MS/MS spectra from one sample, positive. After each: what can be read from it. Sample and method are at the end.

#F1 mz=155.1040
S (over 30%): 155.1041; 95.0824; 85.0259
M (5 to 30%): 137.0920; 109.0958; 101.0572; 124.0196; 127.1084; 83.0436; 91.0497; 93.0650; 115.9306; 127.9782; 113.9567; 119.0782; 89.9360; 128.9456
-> Best ion formula, uncertain: C7H16NaO2+. This scan alone may not settle the call. Observed at 3.2 min.
Annotated peaks: 155.1041: C7H16NaO2+ (precursor); 137.0920: C7H14NaO+; 85.0259: C2H6NaO2+

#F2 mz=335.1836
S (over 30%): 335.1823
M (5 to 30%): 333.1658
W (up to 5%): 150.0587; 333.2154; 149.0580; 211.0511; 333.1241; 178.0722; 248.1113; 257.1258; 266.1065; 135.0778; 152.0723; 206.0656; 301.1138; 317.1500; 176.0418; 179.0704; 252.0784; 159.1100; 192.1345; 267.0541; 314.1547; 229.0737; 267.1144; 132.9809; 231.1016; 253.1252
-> Best ion formula, uncertain: C17H28NaO5+. Another ion of the same compound would help confirm this. Observed at 3.2 min.

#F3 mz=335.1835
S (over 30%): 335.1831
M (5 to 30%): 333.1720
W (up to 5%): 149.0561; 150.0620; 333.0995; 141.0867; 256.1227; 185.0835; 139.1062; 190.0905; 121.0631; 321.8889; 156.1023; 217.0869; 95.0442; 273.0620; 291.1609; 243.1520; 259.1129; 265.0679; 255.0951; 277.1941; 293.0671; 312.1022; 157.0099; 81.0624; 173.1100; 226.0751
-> Best ion formula, uncertain: C17H28NaO5+. Another ion of the same compound would help confirm this. Observed at 3.2 min.

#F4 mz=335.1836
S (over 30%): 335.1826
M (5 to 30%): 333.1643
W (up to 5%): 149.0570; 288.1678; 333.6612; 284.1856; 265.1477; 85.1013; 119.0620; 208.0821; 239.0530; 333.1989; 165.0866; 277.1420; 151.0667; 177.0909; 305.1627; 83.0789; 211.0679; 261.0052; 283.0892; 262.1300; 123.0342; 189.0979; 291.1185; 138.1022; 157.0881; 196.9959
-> Best ion formula, uncertain: C17H28NaO5+. Another ion of the same compound would help confirm this. Observed at 3.3 min.

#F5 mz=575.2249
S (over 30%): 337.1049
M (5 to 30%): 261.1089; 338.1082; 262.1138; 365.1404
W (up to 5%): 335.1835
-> Best ion formula, uncertain: C31H36NaO9+. Observed at 3.3 min.
Annotated peaks: 365.1404: C22H21O5+

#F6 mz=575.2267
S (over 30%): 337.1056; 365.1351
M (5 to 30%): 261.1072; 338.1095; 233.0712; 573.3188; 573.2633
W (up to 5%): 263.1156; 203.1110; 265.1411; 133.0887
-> Likely formula C31H36O9 ([M+Na]+, ion C31H36NaO9+). Observed at 3.3 min.
Annotated peaks: 261.1072: C13H18NaO4+

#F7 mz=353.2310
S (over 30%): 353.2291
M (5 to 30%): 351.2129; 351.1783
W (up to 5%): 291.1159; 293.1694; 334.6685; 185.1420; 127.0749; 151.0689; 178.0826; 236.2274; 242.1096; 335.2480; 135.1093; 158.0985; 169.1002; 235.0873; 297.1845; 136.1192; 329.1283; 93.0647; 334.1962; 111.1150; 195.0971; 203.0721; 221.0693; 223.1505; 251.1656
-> Best ion formula, uncertain: C20H33O5+. Another ion of the same compound would help confirm this. Observed at 3.4 min.

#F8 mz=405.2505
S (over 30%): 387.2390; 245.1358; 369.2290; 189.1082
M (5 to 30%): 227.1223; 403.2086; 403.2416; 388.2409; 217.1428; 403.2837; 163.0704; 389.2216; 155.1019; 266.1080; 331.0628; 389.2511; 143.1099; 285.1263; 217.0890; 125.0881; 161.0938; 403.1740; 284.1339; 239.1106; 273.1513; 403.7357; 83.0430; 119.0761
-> Best ion formula, uncertain: C20H37O8+. Observed at 3.4 min.
Annotated peaks: 387.2390: C20H35O7+; 369.2290: C20H33O6+; 245.1358: C12H21O5+; 239.1106: C9H19O7+; 217.1428: C11H21O4+; 161.0938: C11H13O+

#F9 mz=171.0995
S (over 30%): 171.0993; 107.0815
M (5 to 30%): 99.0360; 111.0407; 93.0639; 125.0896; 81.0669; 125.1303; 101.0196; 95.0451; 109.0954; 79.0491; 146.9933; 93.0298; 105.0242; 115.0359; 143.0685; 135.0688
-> The ion is C9H15O3+. This scan alone may not settle the call. Some main peaks are unassigned, so the spectrum may be mixed. Observed at 3.4 min.

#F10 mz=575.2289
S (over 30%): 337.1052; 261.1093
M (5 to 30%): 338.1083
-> Best ion formula, uncertain: C31H36NaO9+. Observed at 3.4 min.

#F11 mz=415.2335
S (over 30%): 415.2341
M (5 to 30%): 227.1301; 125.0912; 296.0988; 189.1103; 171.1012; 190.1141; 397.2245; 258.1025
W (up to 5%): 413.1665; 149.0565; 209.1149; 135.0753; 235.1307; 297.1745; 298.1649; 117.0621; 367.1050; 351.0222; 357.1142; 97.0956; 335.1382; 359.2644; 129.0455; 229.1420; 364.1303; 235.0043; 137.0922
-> The ion is C21H35O8+. Another ion of the same compound would help confirm this. Observed at 3.4 min.

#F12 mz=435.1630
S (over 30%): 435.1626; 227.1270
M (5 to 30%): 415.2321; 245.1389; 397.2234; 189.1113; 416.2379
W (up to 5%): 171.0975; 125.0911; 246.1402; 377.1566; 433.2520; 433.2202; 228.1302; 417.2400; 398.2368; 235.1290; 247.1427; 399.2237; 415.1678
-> Best ion formula, uncertain: C20H28NaO9+. This scan alone may not settle the call. Observed at 3.5 min.
Annotated peaks: 435.1626: C20H28NaO9+ (precursor); 245.1389: C12H21O5+; 235.1290: C12H20NaO3+; 227.1270: C12H19O4+; 189.1113: C9H17O4+; 171.0975: C7H16NaO3+

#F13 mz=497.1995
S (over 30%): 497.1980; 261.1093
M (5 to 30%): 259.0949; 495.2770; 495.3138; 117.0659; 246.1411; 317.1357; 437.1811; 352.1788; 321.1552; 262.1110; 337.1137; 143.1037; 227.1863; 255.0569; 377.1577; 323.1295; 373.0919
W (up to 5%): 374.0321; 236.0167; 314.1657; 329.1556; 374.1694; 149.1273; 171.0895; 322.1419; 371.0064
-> Best ion formula, uncertain: C22H34NaO11+. This scan alone may not settle the call. Observed at 3.5 min.
Annotated peaks: 497.1980: C22H34NaO11+ (precursor); 437.1811: C22H29O9+; 337.1137: C13H21O10+; 321.1552: C14H25O8+; 317.1357: C16H22NaO5+

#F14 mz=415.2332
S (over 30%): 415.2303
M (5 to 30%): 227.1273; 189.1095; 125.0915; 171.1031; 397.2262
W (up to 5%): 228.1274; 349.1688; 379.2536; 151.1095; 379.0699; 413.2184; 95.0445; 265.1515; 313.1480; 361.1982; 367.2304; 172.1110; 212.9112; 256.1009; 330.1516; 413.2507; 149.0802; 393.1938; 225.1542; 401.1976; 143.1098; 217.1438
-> The ion is C21H35O8+. Another ion of the same compound would help confirm this. Observed at 3.5 min.

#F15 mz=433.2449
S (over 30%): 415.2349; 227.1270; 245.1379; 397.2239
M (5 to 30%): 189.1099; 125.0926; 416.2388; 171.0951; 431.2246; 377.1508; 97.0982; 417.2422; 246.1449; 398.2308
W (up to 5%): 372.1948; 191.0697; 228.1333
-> Best ion formula, uncertain: C21H37O9+. Observed at 3.5 min.
Annotated peaks: 415.2349: C21H35O8+; 397.2239: C21H33O7+; 245.1379: C12H21O5+; 227.1270: C12H19O4+; 191.0697: C11H11O3+; 189.1099: C9H17O4+

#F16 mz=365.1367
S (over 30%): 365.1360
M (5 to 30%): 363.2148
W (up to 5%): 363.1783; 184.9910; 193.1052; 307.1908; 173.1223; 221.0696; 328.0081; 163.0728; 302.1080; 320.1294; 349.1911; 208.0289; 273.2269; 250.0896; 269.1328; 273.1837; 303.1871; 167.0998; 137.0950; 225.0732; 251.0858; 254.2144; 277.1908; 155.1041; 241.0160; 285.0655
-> The ion is C20H22NaO5+. Another ion of the same compound would help confirm this. Observed at 3.5 min.

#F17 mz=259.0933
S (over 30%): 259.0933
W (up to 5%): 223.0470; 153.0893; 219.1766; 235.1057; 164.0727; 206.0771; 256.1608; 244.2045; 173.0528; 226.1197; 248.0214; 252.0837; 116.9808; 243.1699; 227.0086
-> Best ion formula, uncertain: C13H16NaO4+. This scan alone may not settle the call. Observed at 3.5 min.

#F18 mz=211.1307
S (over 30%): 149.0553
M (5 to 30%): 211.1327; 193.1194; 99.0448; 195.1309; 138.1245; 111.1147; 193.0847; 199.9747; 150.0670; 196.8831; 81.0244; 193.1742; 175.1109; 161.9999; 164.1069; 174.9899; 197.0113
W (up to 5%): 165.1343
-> The ion is C12H19O3+. This scan alone may not settle the call. Some main peaks are unassigned, so the spectrum may be mixed. Observed at 3.5 min.

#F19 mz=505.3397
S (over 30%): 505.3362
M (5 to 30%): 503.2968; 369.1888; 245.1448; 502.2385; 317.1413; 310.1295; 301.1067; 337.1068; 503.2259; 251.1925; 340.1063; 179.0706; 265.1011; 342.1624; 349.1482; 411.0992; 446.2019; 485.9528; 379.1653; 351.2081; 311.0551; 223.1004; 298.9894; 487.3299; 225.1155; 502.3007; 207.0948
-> Best ion formula, uncertain: C24H50NaO9+. Another ion of the same compound would help confirm this. Observed at 3.6 min.

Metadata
Organism: Homo sapiens
Acquired on: maXis
Clinical group: healthy
Material: skin
Dataset: DrugMetabolism
Accession: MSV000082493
